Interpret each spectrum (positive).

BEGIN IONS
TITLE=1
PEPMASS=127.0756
53.0395 135 C4H5+
55.0187 70 C3H3O+
55.0552 69 C4H7+
57.0344 101 C3H5O+
57.0707 27
67.0551 128 C5H7+
69.0343 305 C4H5O+
69.0706 42 C5H9+
71.0134 29
71.0500 200 C4H7O+
79.0550 335 C6H7+
81.0342 381 C5H5O+
81.0706 900 C6H9+
82.0375 19
82.0658 110
82.0739 45
83.0135 27
85.0290 32
85.0656 80 C5H9O+
86.0608 19
97.0290 110 C5H5O2+
99.0443 37 C5H7O2+
99.0810 133 C6H11O+
100.0763 31
109.0288 245
109.0652 534 C7H9O+
109.1016 60
127.0756 999 precursor
END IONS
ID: C7H11O2+; most likely C7H10O2 as [M+H]+. No structure assigned. Confidence 0.86. Energy setting: 27.5.
Ranked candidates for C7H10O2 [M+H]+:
  2-methylhex-2-enedial, CC(C=O)=CCCC=O, p=11%
  other, p=89%

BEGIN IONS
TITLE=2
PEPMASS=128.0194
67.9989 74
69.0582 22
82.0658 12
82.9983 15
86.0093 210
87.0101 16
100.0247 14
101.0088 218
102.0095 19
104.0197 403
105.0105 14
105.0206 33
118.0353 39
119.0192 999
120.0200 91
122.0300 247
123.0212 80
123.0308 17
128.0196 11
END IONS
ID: Probably not a sample metabolite as such: magnesium adduct ion, MgC3H6NO3+. Confidence 0.57. Energy setting: 27.5.

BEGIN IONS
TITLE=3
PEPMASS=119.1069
53.0394 34
55.0551 999 C4H7+
56.0502 13
56.0584 33
59.0500 34
61.0291 12
65.0394 77
74.0606 17
79.0548 28
83.0862 267 C6H11+
84.0895 12
91.0548 678
92.0500 16
92.0581 28
93.0703 18
95.0490 12
103.0547 83
104.0625 16
109.0653 10
115.0545 26
117.0701 62
END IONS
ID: C6H15O2+; most likely C6H14O2 as [M+H]+. No structure assigned. Confidence 0.89. Energy setting: 27.5.
Ranked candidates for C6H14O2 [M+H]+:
  1,6-hexanediol, OCCCCCCO, p=38%
  1,5-Hexanediol, CC(O)CCCCO, p=9%
  other, p=53%

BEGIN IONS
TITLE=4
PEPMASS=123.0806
53.0395 71 C4H5+
55.0187 19
55.0551 243 C4H7+
65.0394 65 C5H5+
67.0550 990 C5H7+
68.0502 16
68.0583 31
79.0548 106 C6H7+
80.0501 77
80.0626 19
81.0342 90 C5H5O+
81.0706 158 C6H9+
91.0548 83 C7H7+
93.0704 209 C7H9+
95.0497 599 C6H7O+
95.0860 575 C7H11+
96.0449 64
96.0530 15
96.0893 30
101.0088 118
105.0704 42 C8H9+
106.0733 15
107.0495 28
108.0575 69
108.0766 21
112.0397 54
119.0191 573
123.0806 999 precursor
END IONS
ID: C8H11O+; most likely C8H10O as [M+H]+. No structure assigned. Confidence 0.72. Energy setting: 27.5.

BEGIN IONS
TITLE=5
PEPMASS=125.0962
53.0395 71 C4H5+
55.0187 191 C3H3O+
55.0551 999 C4H7+
67.0551 149 C5H7+
69.0343 83 C4H5O+
69.0706 213 C5H9+
79.0550 447 C6H7+
80.0501 112
81.0343 39
81.0706 605 C6H9+
83.0499 237 C5H7O+
83.0860 91 C6H11+
84.0815 45
84.9603 208
91.0549 99 C7H7+
95.0862 55 C7H11+
97.1018 208 C7H13+
98.0605 78
102.0098 64
102.9706 45
105.0705 57
107.0860 173 C8H11+
108.0446 298
119.0192 105
120.0199 470
121.0166 362
121.0239 48
125.0964 437 precursor
END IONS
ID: Tentative composition C8H13O+. This spectrum alone may not be enough to confirm it. Confidence 0.82. Energy setting: 27.5.

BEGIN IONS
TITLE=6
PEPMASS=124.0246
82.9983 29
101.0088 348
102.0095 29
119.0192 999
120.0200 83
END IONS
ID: Probably not a sample metabolite as such: magnesium adduct ion, MgC4H6NO2+. Confidence 0.91. Energy setting: 27.5.

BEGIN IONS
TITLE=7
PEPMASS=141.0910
53.0394 29
55.0551 116 C4H7+
57.0343 48 C3H5O+
60.0451 10
65.0395 11
67.0551 400 C5H7+
68.0584 15
71.0499 36
79.0549 132 C6H7+
81.0344 67 C5H5O+
81.0705 851 C6H9+
82.0739 34
85.0290 14
85.0655 15
91.0547 13
93.0704 72 C7H9+
95.0496 22
95.0860 999 C7H11+
96.0895 44
97.0652 18
99.0445 27
99.0809 97 C6H11O+
105.0703 56 C8H9+
109.0287 69
115.0547 26
119.0195 13
123.0807 109 C8H11O+
124.0840 15
END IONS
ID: C8H13O2+; most likely C8H12O2 as [M+H]+. No structure assigned. Confidence 0.78. Energy setting: 27.5.

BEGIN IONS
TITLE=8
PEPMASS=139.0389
53.0031 172 C3HO+
53.0393 14
54.0063 6
55.0187 31 C3H3O+
55.0550 20 C4H7+
56.9657 78
65.0394 292 C5H5+
66.0426 8
67.0185 20 C4H3O+
67.0549 22 C5H7+
68.9979 64 C3HO2+
69.0342 21 C4H5O+
71.0134 8
71.9526 28
81.0342 16 C5H5O+
83.0497 44 C5H7O+
93.0340 77 C6H5O+
97.0288 18 C5H5O2+
98.9758 293
111.0444 190 C6H7O2+
112.0395 7
112.0477 12
116.9862 182
121.0286 359 C7H5O2+
122.0320 28
125.0238 9
134.9965 70
139.0390 999 precursor
END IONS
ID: C7H7O3+; most likely C7H6O3 as [M+H]+. No structure assigned. Confidence 0.77. Energy setting: 27.5.
Ranked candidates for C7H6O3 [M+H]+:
  3,6-dihydroxycyclohepta-2,4,6-trien-1-one, O=c1cc(O)ccc(O)c1, p=6%
  2-ethenyl-3-hydroxypyran-4-one, C=Cc1occc(=O)c1O, p=5%
  Cc1occc(=O)c1C=O (in silico), p=4%
  other, p=85%

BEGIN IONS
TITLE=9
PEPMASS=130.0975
56.0504 23
60.0565 139
69.0343 10
70.0659 999 C4H8N+
71.0499 283 C4H7O+
71.0692 38
84.0450 269 C4H6NO+
84.0813 117
85.0289 14
85.0485 11
88.0762 18
112.0758 35
112.0873 55 C5H10N3+
130.0978 76 precursor
END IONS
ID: C5H12N3O+; most likely C5H11N3O as [M+H]+. No structure assigned. Confidence 0.85. Energy setting: 27.5.
Ranked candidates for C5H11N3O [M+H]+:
  4-guanidinobutanal, N=C(N)NCCCC=O, p=30%
  2-hydroxypyrrolidine-1-carboximidamide, N=C(N)N1CCCC1O, p=15%
  other, p=55%

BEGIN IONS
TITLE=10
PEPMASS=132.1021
53.0394 11
56.9656 27
57.0342 10
69.0342 13
69.0707 50 C5H9+
84.0817 14
86.0971 999 C5H12N+
87.0447 14
87.1002 39
105.0702 25
117.0577 15
END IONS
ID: Tentatively Leucine, CC(C)CC(N)C(=O)O or a related isomer (C6H13NO2, [M+H]+). Class: Carboxylic acids and derivatives. Confidence 0.62. Energy setting: 27.5.
Ranked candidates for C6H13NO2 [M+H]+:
  Leucine, CC(C)CC(N)C(=O)O, p=62%
  Isoleucine, CCC(C)C(N)C(=O)O, p=5%
  other, p=33%

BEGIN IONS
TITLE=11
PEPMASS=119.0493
53.0394 10
65.0394 242 C5H5+
91.0548 999 C7H7+
92.0581 50
117.0701 13
119.0494 312 precursor
END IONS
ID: Composition C8H7O+; not identified further. Confidence 1.00. Energy setting: 27.5.
Ranked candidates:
  Phenylacetic acid, O=C(O)Cc1ccccc1 as [M+H-H2O]+, p=30%
  4-ethenylidenecyclohexa-2,5-dien-1-one, C=C=C1C=CC(=O)C=C1 as [M+H]+, p=4%
  other, p=66%

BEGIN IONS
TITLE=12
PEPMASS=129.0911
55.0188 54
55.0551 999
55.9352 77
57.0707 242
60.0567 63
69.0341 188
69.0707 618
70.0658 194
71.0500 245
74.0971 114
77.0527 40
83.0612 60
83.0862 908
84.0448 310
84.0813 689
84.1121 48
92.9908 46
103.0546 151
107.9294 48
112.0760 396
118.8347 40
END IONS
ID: Precursor loses CH2O2 to 83.0862, C2H4O2 to 69.0707. Small ions: 84.0813 C5H10N+, 84.0448 C4H6NO+, 83.0862 C6H11+, 69.0341 C4H5O+. Commonly read as 84.0813 (lysine or pipecolate immonium), 84.0448 (glutamate or glutamine fragment), though other structures fit. Energy setting: 27.5.

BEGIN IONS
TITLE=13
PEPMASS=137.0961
53.0394 51 C4H5+
55.0186 37
55.0550 28
65.0394 56 C5H5+
66.0472 127
67.0550 333 C5H7+
77.0391 24
79.0549 137 C6H7+
81.0339 51 C5H5O+
81.0705 157 C6H9+
91.0547 209 C7H7+
93.0705 51 C7H9+
94.0418 820 C6H6O+•
95.0440 41
95.0501 96 C6H7O+
95.0861 76 C7H11+
107.0495 272 C7H7O+
107.0860 29
109.0651 98 C7H9O+
109.1015 346 C8H13+
119.0859 120 C9H11+
121.0648 99 C8H9O+
122.0364 999
122.0728 948 C8H10O+•
123.0395 51
123.0763 77
135.0806 49
137.0961 733 precursor
END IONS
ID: C9H13O+; most likely C9H12O as [M+H]+. No structure assigned. Confidence 0.96. Energy setting: 27.5.
Ranked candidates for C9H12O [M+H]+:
  Mesitol, Cc1cc(C)c(O)c(C)c1, p=40%
  2,4,4-trimethylcyclohexa-2,5-dien-1-one, CC1=CC(C)(C)C=CC1=O, p=20%
  2,3,6-Trimethylphenol, Cc1ccc(C)c(O)c1C, p=6%
  3,4,5-trimethylphenol, Cc1cc(O)cc(C)c1C, p=5%
  2,3,5-trimethylphenol, Cc1cc(C)c(C)c(O)c1, p=4%
  other, p=25%

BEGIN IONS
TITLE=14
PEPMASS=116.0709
70.0659 999 C4H8N+ pyrrolinium (proline/pyrrolidine immonium)
71.0692 28
116.0710 75 precursor
END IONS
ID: Proline, O=C(O)C1CCCN1; C5H9NO2, [M+H]+. No standard was run. Class: Carboxylic acids and derivatives. Confidence 0.92. Energy setting: 27.5.
Ranked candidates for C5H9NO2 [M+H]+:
  Proline, O=C(O)C1CCCN1, p=92%
  other, p=8%

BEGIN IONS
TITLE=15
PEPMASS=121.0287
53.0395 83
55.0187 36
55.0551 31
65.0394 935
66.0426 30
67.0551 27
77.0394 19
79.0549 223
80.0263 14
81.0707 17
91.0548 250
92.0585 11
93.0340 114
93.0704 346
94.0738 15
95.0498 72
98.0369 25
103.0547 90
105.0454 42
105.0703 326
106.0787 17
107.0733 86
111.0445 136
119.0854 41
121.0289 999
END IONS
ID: [M+H-H2O]+ of C7H6O3, probably Salicylic acid, O=C(O)c1ccccc1O. Energy setting: 27.5.

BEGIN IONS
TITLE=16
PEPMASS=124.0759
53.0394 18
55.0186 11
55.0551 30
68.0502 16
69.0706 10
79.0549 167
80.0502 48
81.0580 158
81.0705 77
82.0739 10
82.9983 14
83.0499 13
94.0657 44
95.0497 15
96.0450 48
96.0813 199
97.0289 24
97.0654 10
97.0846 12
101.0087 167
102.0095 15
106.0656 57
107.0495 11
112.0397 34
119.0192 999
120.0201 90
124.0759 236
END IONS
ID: Composition C7H10NO+; not identified further. Much of the strong signal is not assigned to this ion. Energy setting: 27.5.

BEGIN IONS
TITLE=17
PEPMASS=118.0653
50.0159 32
51.0238 118 C4H3+
53.0395 853 C4H5+
54.0427 27
55.0187 39
65.0393 31
67.0550 10
77.0393 209 C6H5+
79.0550 62 C6H7+
81.0341 101
91.0548 748 C7H7+
93.0703 36
95.0496 977
96.0528 43
103.0548 78
104.0624 83
105.0451 460
106.0483 14
115.0547 35
116.0574 14
118.0654 999 precursor
END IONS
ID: Tentative composition C8H8N+. Confidence 0.64. Energy setting: 27.5.

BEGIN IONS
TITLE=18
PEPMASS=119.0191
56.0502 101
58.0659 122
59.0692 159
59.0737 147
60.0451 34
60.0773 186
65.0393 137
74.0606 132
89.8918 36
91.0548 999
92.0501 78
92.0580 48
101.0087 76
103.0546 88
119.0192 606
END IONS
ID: No confident match or formula. Energy setting: 27.5.

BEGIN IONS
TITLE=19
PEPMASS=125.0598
53.0394 32
55.0188 63 C3H3O+
55.0551 44 C4H7+
59.0500 37
65.0394 124 C5H5+
67.0549 81 C5H7+
68.9979 246 C3HO2+
69.0343 172 C4H5O+
79.0186 135 C5H3O+
79.0549 36
80.0502 37
82.0420 150
83.0497 39
84.9603 38
93.0339 56 C6H5O+
95.0133 999 C5H3O2+
96.0168 41
97.0290 178 C5H5O2+
97.0653 45 C6H9O+
102.0096 37
107.0132 37
108.0445 72
109.0289 67 C6H5O2+
110.0366 736 C6H6O2+•
119.0193 36
120.0201 145
121.0166 118
125.0599 573 precursor
END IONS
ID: C7H9O2+; most likely C7H8O2 as [M+H]+. No structure assigned. Confidence 0.74. Energy setting: 27.5.

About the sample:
Source given for the study: Callistemon rigidus
Mass spectrometer: Q Exactive
Title: Reference metabolome of Callistemon rigidus, several tissues, redundant spectra removed
